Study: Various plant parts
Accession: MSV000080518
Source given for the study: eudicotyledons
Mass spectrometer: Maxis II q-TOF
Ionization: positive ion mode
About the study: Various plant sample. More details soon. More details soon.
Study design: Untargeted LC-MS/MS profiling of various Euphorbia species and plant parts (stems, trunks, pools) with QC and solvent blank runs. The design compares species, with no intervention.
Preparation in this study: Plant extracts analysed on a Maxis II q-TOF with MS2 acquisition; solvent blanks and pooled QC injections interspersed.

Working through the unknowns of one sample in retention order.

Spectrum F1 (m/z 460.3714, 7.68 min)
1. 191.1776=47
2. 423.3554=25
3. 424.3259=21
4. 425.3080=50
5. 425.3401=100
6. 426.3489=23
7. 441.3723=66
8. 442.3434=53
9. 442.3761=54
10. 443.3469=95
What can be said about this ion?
Unknown.

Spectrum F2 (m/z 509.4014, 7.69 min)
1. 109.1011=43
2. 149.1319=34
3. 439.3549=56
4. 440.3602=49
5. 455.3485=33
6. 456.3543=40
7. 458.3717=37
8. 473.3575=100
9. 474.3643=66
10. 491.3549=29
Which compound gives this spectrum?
Precursor loses H2O + NH3 to 474.3643. Low-mass fragments fit 109.1011 C8H13+.

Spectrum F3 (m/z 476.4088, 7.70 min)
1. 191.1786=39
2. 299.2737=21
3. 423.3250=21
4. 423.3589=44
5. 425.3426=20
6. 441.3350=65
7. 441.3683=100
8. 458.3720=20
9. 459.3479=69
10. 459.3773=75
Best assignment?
Likely formula C30H50O3 ([M+NH4]+, ion C30H54NO3+).
